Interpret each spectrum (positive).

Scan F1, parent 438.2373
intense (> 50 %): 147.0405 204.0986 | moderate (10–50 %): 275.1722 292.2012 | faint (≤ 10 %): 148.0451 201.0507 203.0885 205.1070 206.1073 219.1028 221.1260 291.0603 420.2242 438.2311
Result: Likely Dicoumaroyl Spermidine, O=C(C=Cc1ccc(O)cc1)NCCCCNCCCNC(=O)C=Cc1ccc(O)cc1 (C25H31N3O4, [M+H]+). Confidence 0.74. tR 221 s.
Peaks: m/z 147.0405 C7H5N3O+•; m/z 204.0986 C12H14NO2+ (piece *CCCNC(=O)C=Cc1ccc(O)cc1); m/z 221.1260 C12H17N2O2+ (piece *NCCCNC(=O)C=Cc1ccc(O)cc1); m/z 275.1722 C16H23N2O2+; m/z 292.2012 C21H26N+; m/z 420.2242 C25H30N3O3+; m/z 438.2311 C25H32N3O4+ (precursor)
Chance of each structure for C25H31N3O4 [M+H]+: 0.74 Dicoumaroyl Spermidine, O=C(C=Cc1ccc(O)cc1)NCCCCNCCCNC(=O)C=Cc1ccc(O)cc1; 0.07 O=C1CC(c2ccc(O)cc2)NCCCN(C(=O)C=Cc2ccc(O)cc2)CCCCN1; 0.19 not listed

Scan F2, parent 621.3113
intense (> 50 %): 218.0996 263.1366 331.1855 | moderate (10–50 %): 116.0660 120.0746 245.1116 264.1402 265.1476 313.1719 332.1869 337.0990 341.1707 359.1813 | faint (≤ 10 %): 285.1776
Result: Ion C30H45N4O10+, likely [M+H]+ of C30H44N4O10; structure open. Confidence 0.84. tR 238 s.
Peaks: m/z 120.0746 C3H10N3O2+; m/z 218.0996 C9H16NO5+; m/z 245.1116 C10H17N2O5+; m/z 263.1366 C14H19N2O3+; m/z 265.1476 C9H21N4O5+; m/z 285.1776 C14H25N2O4+; m/z 313.1719 C15H25N2O5+; m/z 331.1855 C20H27O4+; m/z 359.1813 C21H27O5+

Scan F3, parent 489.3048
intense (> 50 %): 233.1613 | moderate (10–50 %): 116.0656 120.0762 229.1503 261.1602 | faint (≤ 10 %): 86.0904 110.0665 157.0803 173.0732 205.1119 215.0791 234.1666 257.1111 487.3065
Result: Ion C26H41N4O5+, likely [M+H]+ of C26H40N4O5; structure open. Confidence 0.77. tR 244 s.
Peaks: m/z 120.0762 C3H10N3O2+; m/z 215.0791 C12H11N2O2+; m/z 233.1613 C14H21N2O+; m/z 257.1111 C11H17N2O5+; m/z 261.1602 C20H21+
Chance of each structure for C26H40N4O5 [M+H]+: 0.04 CCC(C)C(NC(=O)C(N)Cc1ccccc1)C(=O)NC(CC(C)C)C(=O)N1CCCC1C(=O)O (in silico); 0.03 CCC(C)C(NC(=O)C(CC(C)C)NC(=O)C(N)Cc1ccccc1)C(=O)N1CCCC1C(=O)O (in silico); 0.03 CC(C)CC(NC(=O)C(N)Cc1ccccc1)C(=O)NC(CC(C)C)C(=O)N1CCCC1C(=O)O (in silico); 0.90 not listed

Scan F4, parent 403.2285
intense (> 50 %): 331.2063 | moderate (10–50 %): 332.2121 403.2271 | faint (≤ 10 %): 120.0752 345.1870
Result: Ion C18H36NaO8+, likely [M+Na]+ of C18H36O8; structure open. This scan alone may not settle the call. Confidence 0.79. tR 257 s.
Chance of each structure for C18H36O8 [M+Na]+: 0.23 CC(O)COC(C)COC(C)COC(C)COC(C)COCCC(=O)O; 0.09 CCC(C)COCCOCCOCCOCCOCCOCCC(=O)O; 0.68 not listed

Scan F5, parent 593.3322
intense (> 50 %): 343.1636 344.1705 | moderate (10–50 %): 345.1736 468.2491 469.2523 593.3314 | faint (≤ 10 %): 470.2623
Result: Ion C33H45N4O6+, likely [M+H]+ of C33H44N4O6; structure open. Confidence 0.88. tR 264 s.
Peaks: m/z 344.1705 C22H22N3O+; m/z 468.2491 C31H34NO3+; m/z 469.2523 C28H37O6+; m/z 593.3314 C33H45N4O6+ (precursor)
Chance of each structure for C33H44N4O6 [M+H]+: 0.12 CCC1=C(C)C(=O)NC1CC1=NC(=Cc2[nH]c(CC3NC(=O)C(CC)C3C)c(C)c2CCC(=O)O)C(CCC(=O)O)=C1C (in silico); 0.04 CCC=C(C)C(Cc1[nH]c(C=C2N=C(CC3NC(=O)C(C)=C3CC)C(C)=C2CCC(=O)O)c(CCC(=O)O)c1C)NC=O; 0.84 not listed

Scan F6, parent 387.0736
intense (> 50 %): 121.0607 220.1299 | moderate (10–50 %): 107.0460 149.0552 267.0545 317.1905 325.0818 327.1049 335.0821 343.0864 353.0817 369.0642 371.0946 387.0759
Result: Losses from the precursor: H2S to 353.0817. tR 247 s.

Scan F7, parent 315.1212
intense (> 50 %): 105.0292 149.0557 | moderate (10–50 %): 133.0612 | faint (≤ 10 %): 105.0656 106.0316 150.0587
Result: The ion is C18H19O5+. Much of the strong signal is not assigned to this ion. tR 261 s.

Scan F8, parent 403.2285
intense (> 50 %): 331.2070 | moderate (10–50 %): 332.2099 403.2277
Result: Ion C18H36NaO8+, likely [M+Na]+ of C18H36O8; structure open. Confidence 0.85. tR 260 s.
Chance of each structure for C18H36O8 [M+Na]+: 0.30 CC(O)COC(C)COC(C)COC(C)COC(C)COCCC(=O)O; 0.12 CCC(C)COCCOCCOCCOCCOCCOCCC(=O)O; 0.03 CC(O)COC(C)COC(C)COC(C)COC(C)COC(C)C(=O)O (in silico); 0.55 not listed

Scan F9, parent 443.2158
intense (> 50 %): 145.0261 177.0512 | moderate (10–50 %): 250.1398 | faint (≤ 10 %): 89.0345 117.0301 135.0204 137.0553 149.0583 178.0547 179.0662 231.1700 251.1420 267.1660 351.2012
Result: The ion is C24H31N2O6+. tR 252 s.

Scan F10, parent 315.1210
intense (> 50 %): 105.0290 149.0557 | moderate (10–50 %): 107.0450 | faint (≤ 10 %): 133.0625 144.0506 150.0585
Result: The ion is C18H19O5+. Much of the strong signal is not assigned to this ion. tR 260 s.

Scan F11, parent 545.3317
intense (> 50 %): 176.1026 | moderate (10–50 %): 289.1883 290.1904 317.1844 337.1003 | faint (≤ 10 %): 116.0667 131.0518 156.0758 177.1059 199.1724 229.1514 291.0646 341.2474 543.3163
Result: Ion C29H45N4O6+, likely [M+H]+ of C29H44N4O6; structure open. This scan alone may not settle the call. Confidence 0.73. tR 256 s.
Peaks: m/z 156.0758 C6H10N3O2+; m/z 229.1514 C11H21N2O3+; m/z 289.1883 C17H25N2O2+; m/z 317.1844 C18H25N2O3+

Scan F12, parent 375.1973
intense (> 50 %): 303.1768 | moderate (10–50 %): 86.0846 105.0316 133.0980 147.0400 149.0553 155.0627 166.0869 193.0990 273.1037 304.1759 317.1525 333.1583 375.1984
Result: Unknown. tR 229 s.

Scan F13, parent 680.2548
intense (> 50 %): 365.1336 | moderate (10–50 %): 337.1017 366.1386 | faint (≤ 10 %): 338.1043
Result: Candidate ion formulas, none certain: C32H42NO15+, score 0.35. tR 223 s.

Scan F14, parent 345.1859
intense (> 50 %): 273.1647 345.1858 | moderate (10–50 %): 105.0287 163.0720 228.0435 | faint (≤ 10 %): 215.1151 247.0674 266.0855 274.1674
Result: Ion C15H30NaO7+, likely [M+Na]+ of C15H30O7; structure open. This scan alone may not settle the call. Confidence 0.91. tR 236 s.
Peaks: m/z 273.1647 C12H26NaO5+; m/z 345.1858 C15H30NaO7+ (precursor)
Chance of each structure for C15H30O7 [M+Na]+: 0.24 CCCCOCCOCCOCCOCCOCCC(=O)O; 0.06 CC(O)COC(C)COC(C)COC(C)COCCC(=O)O; 0.05 CC(O)COC(C)COC(C)COC(C)COC(C)C(=O)O (in silico); 0.65 not listed

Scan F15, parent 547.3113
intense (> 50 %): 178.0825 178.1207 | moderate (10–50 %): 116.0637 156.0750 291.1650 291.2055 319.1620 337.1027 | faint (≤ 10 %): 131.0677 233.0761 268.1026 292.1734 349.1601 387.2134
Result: Ion C28H43N4O7+, likely [M+H]+ of C28H42N4O7; structure open. This scan alone may not settle the call. Confidence 0.86. tR 249 s.
Peaks: m/z 156.0750 C6H10N3O2+; m/z 178.1207 C11H16NO+; m/z 292.1734 C13H26NO6+; m/z 319.1620 C17H23N2O4+; m/z 349.1601 C19H25O6+; m/z 387.2134 C23H31O5+

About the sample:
Source: Mus musculus
Acquired on: maXis
Material: feces
Strain: C57BL/6NHsd
Data set: Letrozole Treated Mice Fecal Metabolome
